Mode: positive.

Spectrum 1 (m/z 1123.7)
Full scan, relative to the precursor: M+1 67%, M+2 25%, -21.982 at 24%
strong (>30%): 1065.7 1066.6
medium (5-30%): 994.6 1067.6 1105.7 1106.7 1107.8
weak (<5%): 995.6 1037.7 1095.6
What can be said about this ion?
Tentative composition C60H92N8NaO11+. The call may need more than this one scan. Elutes at 36.1 min. Energy setting: 35.
Structure candidates for C60H92N8O11 [M+Na]+, most likely first: 40% Aureobasidin A, CCC(C)C1NC(=O)C2CCCN2C(=O)C(Cc2ccccc2)N(C)C(=O)C(Cc2ccccc2)NC(=O)C(C(C)C)N(C)C(=O)C(C(C)CC)OC(=O)C(C(C)(C)O)N(C)C(=O)C(CC(C)C)NC(=O)C(C(C)C)N(C)C1=O | 60% not listed

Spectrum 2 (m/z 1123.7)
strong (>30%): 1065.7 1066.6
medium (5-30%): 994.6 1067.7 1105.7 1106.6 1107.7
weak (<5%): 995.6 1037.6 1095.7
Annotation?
Tentative composition C60H92N8NaO11+. The call may need more than this one scan. Elutes at 36.4 min. Energy setting: 35.

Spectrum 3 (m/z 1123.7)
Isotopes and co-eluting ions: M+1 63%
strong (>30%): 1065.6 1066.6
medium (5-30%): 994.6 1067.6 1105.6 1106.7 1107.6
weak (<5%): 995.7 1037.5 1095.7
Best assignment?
Tentative composition C60H92N8NaO11+. The call may need more than this one scan. Elutes at 36.4 min. Energy setting: 35.

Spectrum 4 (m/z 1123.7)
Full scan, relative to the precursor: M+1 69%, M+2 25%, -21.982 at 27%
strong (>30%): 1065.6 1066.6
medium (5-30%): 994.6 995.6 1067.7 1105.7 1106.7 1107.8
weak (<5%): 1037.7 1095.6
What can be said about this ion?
Tentative composition C60H92N8NaO11+. The call may need more than this one scan. Elutes at 37.2 min. Energy setting: 35.

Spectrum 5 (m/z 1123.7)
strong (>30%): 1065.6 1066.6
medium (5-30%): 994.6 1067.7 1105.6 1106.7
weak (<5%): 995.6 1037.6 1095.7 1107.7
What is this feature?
Tentative composition C60H92N8NaO11+. The call may need more than this one scan. Elutes at 37.3 min. Energy setting: 35.

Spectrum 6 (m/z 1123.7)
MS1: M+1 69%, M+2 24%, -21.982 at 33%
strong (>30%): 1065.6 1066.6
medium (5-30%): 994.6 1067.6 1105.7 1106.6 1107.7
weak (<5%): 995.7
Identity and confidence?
Tentative composition C60H92N8NaO11+. The call may need more than this one scan. Elutes at 37.3 min. Energy setting: 35.

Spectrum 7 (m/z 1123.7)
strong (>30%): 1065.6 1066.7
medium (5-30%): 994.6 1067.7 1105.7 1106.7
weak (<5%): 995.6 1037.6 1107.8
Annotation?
Tentative composition C60H92N8NaO11+. The call may need more than this one scan. Elutes at 38.4 min. Energy setting: 35.

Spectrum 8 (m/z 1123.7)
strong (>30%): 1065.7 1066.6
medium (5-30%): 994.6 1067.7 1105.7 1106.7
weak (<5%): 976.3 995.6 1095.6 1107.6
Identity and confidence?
Tentative composition C60H92N8NaO11+. The call may need more than this one scan. Elutes at 40.3 min. Energy setting: 35.

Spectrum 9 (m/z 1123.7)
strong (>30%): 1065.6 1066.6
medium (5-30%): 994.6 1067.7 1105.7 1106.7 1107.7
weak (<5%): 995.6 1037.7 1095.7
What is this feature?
Tentative composition C60H92N8NaO11+. The call may need more than this one scan. Elutes at 42.5 min. Energy setting: 35.

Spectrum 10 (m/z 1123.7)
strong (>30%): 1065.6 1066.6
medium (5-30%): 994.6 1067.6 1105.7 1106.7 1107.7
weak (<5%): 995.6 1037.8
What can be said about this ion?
Tentative composition C60H92N8NaO11+. The call may need more than this one scan. Elutes at 42.6 min. Energy setting: 35.

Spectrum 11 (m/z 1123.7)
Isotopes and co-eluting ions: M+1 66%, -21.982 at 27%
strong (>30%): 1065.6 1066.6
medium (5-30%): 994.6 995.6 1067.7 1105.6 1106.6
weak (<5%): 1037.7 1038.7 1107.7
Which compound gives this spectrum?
Tentative composition C60H92N8NaO11+. The call may need more than this one scan. Elutes at 42.7 min. Energy setting: 35.

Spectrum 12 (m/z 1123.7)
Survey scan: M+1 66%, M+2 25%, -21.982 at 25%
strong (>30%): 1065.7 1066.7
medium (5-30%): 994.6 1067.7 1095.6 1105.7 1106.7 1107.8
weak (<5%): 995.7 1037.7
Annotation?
Tentative composition C60H92N8NaO11+. The call may need more than this one scan. Elutes at 43.1 min. Energy setting: 35.

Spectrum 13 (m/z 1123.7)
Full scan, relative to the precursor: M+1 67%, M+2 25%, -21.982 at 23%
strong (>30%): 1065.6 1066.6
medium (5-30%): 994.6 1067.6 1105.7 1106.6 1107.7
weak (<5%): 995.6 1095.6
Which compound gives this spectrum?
Tentative composition C60H92N8NaO11+. The call may need more than this one scan. Elutes at 43.8 min. Energy setting: 35.

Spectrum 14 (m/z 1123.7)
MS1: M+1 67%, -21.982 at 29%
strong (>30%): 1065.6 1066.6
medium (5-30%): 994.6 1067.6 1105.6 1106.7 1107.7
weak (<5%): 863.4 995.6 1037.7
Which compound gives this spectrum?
Tentative composition C60H92N8NaO11+. The call may need more than this one scan. Elutes at 44.7 min. Energy setting: 35.

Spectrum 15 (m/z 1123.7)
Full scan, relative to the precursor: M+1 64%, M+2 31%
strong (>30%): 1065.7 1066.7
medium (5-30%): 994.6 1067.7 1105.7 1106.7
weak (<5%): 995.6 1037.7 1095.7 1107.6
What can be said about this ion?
Tentative composition C60H92N8NaO11+. The call may need more than this one scan. Elutes at 44.9 min. Energy setting: 35.
Structure candidates for C60H92N8O11 [M+Na]+, most likely first: 46% Aureobasidin A, CCC(C)C1NC(=O)C2CCCN2C(=O)C(Cc2ccccc2)N(C)C(=O)C(Cc2ccccc2)NC(=O)C(C(C)C)N(C)C(=O)C(C(C)CC)OC(=O)C(C(C)(C)O)N(C)C(=O)C(CC(C)C)NC(=O)C(C(C)C)N(C)C1=O | 54% not listed

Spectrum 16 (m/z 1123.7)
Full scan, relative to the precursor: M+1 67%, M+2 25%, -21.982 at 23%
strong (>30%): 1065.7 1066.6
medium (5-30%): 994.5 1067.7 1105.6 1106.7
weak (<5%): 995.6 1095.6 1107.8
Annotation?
Tentative composition C60H92N8NaO11+. The call may need more than this one scan. Elutes at 45.1 min. Energy setting: 35.
Structure candidates for C60H92N8O11 [M+Na]+, most likely first: 46% Aureobasidin A, CCC(C)C1NC(=O)C2CCCN2C(=O)C(Cc2ccccc2)N(C)C(=O)C(Cc2ccccc2)NC(=O)C(C(C)C)N(C)C(=O)C(C(C)CC)OC(=O)C(C(C)(C)O)N(C)C(=O)C(CC(C)C)NC(=O)C(C(C)C)N(C)C1=O | 54% not listed

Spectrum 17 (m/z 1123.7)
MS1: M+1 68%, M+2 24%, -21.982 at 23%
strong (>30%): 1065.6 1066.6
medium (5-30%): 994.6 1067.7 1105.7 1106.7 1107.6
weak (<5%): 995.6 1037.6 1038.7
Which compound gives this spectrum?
Tentative composition C60H92N8NaO11+. The call may need more than this one scan. Elutes at 45.2 min. Energy setting: 35.
Structure candidates for C60H92N8O11 [M+Na]+, most likely first: 30% Aureobasidin A, CCC(C)C1NC(=O)C2CCCN2C(=O)C(Cc2ccccc2)N(C)C(=O)C(Cc2ccccc2)NC(=O)C(C(C)C)N(C)C(=O)C(C(C)CC)OC(=O)C(C(C)(C)O)N(C)C(=O)C(CC(C)C)NC(=O)C(C(C)C)N(C)C1=O | 70% not listed

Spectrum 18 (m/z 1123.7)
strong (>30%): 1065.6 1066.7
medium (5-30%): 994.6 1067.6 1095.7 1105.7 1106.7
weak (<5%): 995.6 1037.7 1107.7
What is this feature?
Tentative composition C60H92N8NaO11+. The call may need more than this one scan. Elutes at 45.3 min. Energy setting: 35.

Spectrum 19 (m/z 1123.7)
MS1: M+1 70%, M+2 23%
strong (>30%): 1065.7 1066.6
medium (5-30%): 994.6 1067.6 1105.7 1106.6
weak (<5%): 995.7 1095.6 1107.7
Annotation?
Tentative composition C60H92N8NaO11+. The call may need more than this one scan. Elutes at 45.5 min. Energy setting: 35.

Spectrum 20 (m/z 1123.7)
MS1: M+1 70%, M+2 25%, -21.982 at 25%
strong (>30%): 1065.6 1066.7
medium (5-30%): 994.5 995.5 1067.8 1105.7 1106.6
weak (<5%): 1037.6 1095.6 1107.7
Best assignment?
Tentative composition C60H92N8NaO11+. The call may need more than this one scan. Elutes at 45.8 min. Energy setting: 35.
Structure candidates for C60H92N8O11 [M+Na]+, most likely first: 46% Aureobasidin A, CCC(C)C1NC(=O)C2CCCN2C(=O)C(Cc2ccccc2)N(C)C(=O)C(Cc2ccccc2)NC(=O)C(C(C)C)N(C)C(=O)C(C(C)CC)OC(=O)C(C(C)(C)O)N(C)C(=O)C(CC(C)C)NC(=O)C(C(C)C)N(C)C1=O | 54% not listed

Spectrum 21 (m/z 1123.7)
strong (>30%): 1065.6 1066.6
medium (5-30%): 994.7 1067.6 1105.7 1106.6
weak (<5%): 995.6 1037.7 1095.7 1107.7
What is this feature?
Tentative composition C60H92N8NaO11+. The call may need more than this one scan. Elutes at 46.2 min. Energy setting: 35.

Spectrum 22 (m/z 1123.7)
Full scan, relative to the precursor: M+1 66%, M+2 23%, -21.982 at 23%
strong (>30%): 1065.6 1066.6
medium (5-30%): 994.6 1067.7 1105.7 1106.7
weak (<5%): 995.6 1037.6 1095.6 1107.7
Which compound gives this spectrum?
Tentative composition C60H92N8NaO11+. The call may need more than this one scan. Elutes at 46.2 min. Energy setting: 35.

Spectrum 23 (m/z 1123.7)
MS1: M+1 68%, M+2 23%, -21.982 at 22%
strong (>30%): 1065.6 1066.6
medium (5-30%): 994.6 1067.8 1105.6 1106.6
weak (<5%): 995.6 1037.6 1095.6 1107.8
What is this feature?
Tentative composition C60H92N8NaO11+. The call may need more than this one scan. Elutes at 46.6 min. Energy setting: 35.

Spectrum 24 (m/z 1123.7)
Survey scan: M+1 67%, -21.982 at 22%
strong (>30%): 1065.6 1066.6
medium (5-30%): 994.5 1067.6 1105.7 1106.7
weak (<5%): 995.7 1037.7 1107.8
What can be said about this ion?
Tentative composition C60H92N8NaO11+. The call may need more than this one scan. Elutes at 46.9 min. Energy setting: 35.
Structure candidates for C60H92N8O11 [M+Na]+, most likely first: 30% Aureobasidin A, CCC(C)C1NC(=O)C2CCCN2C(=O)C(Cc2ccccc2)N(C)C(=O)C(Cc2ccccc2)NC(=O)C(C(C)C)N(C)C(=O)C(C(C)CC)OC(=O)C(C(C)(C)O)N(C)C(=O)C(CC(C)C)NC(=O)C(C(C)C)N(C)C1=O | 70% not listed

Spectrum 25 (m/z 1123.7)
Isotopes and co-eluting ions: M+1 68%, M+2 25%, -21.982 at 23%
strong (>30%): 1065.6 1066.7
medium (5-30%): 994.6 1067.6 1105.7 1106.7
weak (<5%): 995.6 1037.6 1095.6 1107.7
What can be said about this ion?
Tentative composition C60H92N8NaO11+. The call may need more than this one scan. Elutes at 47.2 min. Energy setting: 35.

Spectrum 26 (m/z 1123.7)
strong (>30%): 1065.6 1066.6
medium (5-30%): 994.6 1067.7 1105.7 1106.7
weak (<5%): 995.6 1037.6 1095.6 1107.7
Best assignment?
Tentative composition C60H92N8NaO11+. The call may need more than this one scan. Elutes at 47.6 min. Energy setting: 35.

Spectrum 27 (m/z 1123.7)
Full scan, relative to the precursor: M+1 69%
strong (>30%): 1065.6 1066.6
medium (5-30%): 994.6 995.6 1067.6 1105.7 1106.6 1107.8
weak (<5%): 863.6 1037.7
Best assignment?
Tentative composition C60H92N8NaO11+. The call may need more than this one scan. Elutes at 48.3 min. Energy setting: 35.

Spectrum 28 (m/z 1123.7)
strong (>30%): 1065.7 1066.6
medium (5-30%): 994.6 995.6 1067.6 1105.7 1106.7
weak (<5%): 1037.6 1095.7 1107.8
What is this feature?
Tentative composition C60H92N8NaO11+. The call may need more than this one scan. Elutes at 48.4 min. Energy setting: 35.

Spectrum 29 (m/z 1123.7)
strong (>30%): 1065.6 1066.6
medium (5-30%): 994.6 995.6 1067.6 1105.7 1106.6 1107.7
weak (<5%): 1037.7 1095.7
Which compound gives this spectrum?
Tentative composition C60H92N8NaO11+. The call may need more than this one scan. Elutes at 49.4 min. Energy setting: 35.

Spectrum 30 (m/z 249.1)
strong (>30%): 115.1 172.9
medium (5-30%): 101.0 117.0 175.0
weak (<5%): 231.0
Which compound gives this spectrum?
Tentative composition C13H13O5+. The call may need more than this one scan. Elutes at 50.1 min. Energy setting: 35.

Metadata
Study organism: Lotus japonicus
Mass spectrometer: LTQ-FT (Thermo Fisher Scientific)
Sample metadata: tissue: flower; organism: Lotus japonicus; ecotype: MG-20
Title: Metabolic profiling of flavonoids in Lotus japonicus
